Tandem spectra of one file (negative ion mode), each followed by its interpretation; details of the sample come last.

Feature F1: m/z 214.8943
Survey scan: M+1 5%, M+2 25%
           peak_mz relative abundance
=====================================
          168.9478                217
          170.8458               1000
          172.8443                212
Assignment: Likely inorganic or metal-containing ion. This scan alone may not settle the call. (p = 0.78). tR 48 s.

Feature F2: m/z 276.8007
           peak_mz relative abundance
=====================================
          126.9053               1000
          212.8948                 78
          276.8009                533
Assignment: Likely inorganic or metal-containing ion. This scan alone may not settle the call. (p = 0.77). tR 58 s.

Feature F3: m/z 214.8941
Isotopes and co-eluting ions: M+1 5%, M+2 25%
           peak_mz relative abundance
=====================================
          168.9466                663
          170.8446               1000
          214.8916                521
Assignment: Likely inorganic or metal-containing ion. This scan alone may not settle the call. (p = 0.78). tR 49 s.

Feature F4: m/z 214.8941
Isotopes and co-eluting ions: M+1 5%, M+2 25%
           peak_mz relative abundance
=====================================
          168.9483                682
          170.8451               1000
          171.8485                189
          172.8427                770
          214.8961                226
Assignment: Likely inorganic or metal-containing ion. This scan alone may not settle the call. (p = 0.78). tR 45 s.

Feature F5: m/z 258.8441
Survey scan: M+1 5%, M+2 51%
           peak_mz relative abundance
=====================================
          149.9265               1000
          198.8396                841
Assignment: Likely inorganic or metal-containing ion. This scan alone may not settle the call. (p = 0.78). tR 43 s.

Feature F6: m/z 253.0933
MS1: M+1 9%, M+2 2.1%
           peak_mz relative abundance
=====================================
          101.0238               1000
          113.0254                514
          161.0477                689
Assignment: Ion C9H17O8-, likely [M-H]- of C9H18O8; structure open. This scan alone may not settle the call. (p = 0.87). tR 35 s.
Possible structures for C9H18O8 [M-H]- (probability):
OCC(O)COC1OC(CO)C(O)C(O)C1O, p=0.35
2-(alpha-galactosyl)glycerol, OCC(CO)OC1OC(CO)C(O)C(O)C1O, p=0.23
Calditol, OCC(O)COC1C(O)C(O)C(O)C1(O)CO, p=0.03
1-O-glyceryl beta-galactofuranoside, OCC(O)COC1OC(C(O)CO)C(O)C1O, p=0.03
other, p=0.36
Peak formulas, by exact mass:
113.0254: C5H5O3-
101.0238: C4H5O3-

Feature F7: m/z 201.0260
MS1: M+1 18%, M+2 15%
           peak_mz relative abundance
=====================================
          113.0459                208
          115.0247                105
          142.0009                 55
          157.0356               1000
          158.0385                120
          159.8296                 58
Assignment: Neutral losses: CO2 to 157.0356, C3H2O3 to 115.0247. tR 34 s.

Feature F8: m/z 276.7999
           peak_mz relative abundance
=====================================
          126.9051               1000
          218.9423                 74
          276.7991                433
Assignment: Likely inorganic or metal-containing ion. This scan alone may not settle the call. (p = 0.78). tR 50 s.

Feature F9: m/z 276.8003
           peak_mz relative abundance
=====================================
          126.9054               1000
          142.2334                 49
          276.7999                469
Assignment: Likely inorganic or metal-containing ion. This scan alone may not settle the call. (p = 0.78). tR 57 s.

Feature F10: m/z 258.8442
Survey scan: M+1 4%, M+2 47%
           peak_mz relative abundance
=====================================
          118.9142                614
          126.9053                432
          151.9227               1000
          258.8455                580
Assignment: Likely inorganic or metal-containing ion. This scan alone may not settle the call. (p = 0.78). tR 52 s.

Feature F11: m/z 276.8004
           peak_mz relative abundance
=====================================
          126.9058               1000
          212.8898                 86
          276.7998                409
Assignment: Likely inorganic or metal-containing ion. This scan alone may not settle the call. (p = 0.78). tR 48 s.

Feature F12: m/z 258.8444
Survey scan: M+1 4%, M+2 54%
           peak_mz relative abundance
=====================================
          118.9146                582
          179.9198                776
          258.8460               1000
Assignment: Likely inorganic or metal-containing ion. This scan alone may not settle the call. (p = 0.78). tR 40 s.

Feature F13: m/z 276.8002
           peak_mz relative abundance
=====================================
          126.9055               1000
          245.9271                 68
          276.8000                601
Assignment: Likely inorganic or metal-containing ion. This scan alone may not settle the call. (p = 0.78). tR 60 s.

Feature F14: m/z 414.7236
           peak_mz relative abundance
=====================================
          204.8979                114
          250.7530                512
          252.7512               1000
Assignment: Likely inorganic or metal-containing ion. (p = 0.80). tR 307 s.

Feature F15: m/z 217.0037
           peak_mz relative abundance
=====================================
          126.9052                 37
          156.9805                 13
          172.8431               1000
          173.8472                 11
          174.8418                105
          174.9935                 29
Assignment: Likely inorganic or metal-containing ion. (p = 0.80) The spectrum may be mixed. tR 35 s.

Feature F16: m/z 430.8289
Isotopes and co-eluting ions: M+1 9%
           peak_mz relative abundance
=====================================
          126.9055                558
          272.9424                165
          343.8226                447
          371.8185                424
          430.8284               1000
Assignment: Likely inorganic or metal-containing ion. (p = 0.80). tR 297 s.

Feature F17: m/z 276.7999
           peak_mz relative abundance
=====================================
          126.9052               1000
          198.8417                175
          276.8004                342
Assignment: Likely inorganic or metal-containing ion. This scan alone may not settle the call. (p = 0.78). tR 51 s.

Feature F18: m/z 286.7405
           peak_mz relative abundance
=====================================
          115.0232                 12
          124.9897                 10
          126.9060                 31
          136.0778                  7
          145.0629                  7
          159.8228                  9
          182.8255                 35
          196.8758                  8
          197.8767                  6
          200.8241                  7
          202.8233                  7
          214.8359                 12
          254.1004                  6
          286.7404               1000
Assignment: Likely inorganic or metal-containing ion. This scan alone may not settle the call. (p = 0.78). tR 31 s.

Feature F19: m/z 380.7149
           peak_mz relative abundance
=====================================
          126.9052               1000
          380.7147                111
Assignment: Likely inorganic or metal-containing ion. This scan alone may not settle the call. (p = 0.78). tR 42 s.

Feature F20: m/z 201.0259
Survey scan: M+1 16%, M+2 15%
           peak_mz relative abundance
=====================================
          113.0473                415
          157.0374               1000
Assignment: Ion formula probably C5H5N4O5-. This scan alone may not settle the call. (p = 0.78). tR 31 s.
Peak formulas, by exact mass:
157.0374: C4H5N4O3-

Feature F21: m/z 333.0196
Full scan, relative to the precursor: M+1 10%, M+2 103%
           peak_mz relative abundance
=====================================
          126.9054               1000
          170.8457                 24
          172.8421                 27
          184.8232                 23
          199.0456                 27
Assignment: Ion formula probably C9H18BrO8-. This scan alone may not settle the call. Much of the strong signal is not assigned to this ion. tR 31 s.

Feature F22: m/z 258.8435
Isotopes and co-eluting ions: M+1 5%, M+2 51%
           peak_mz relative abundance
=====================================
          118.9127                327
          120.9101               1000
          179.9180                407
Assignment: Likely inorganic or metal-containing ion. This scan alone may not settle the call. (p = 0.78). tR 55 s.

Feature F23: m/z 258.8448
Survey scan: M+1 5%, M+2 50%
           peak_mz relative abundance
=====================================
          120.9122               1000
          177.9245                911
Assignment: Likely inorganic or metal-containing ion. This scan alone may not settle the call. (p = 0.78). tR 56 s.

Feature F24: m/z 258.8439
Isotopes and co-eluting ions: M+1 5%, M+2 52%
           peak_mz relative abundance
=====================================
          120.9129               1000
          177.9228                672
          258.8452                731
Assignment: Likely inorganic or metal-containing ion. This scan alone may not settle the call. (p = 0.78). tR 46 s.

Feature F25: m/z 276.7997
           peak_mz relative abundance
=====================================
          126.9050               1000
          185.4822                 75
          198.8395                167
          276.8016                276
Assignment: Likely inorganic or metal-containing ion. This scan alone may not settle the call. (p = 0.78). tR 44 s.

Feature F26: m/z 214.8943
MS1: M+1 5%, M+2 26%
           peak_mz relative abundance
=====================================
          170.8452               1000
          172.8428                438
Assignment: Likely inorganic or metal-containing ion. This scan alone may not settle the call. (p = 0.78). tR 43 s.

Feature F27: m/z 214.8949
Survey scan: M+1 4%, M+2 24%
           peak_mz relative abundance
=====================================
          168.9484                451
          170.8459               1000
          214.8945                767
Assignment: Likely inorganic or metal-containing ion. This scan alone may not settle the call. (p = 0.75). tR 52 s.

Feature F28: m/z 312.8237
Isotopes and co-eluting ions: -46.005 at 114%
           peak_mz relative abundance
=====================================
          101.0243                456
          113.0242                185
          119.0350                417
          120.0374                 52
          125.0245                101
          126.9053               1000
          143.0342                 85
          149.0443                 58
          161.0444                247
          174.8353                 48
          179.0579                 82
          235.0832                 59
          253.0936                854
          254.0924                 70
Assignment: No confident match or formula. tR 35 s.

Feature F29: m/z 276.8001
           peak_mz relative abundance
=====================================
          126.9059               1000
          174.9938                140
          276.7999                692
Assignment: Likely inorganic or metal-containing ion. This scan alone may not settle the call. (p = 0.78). tR 45 s.

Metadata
Sample origin: Asparagopsis taxiformis
MS platform: Bruker timsTOF
Time: Summer
Sampling year: 2023
Extract: crude extract
Material: gametophyte thalli
Run details: month: 6; site: Bat galim
Dataset: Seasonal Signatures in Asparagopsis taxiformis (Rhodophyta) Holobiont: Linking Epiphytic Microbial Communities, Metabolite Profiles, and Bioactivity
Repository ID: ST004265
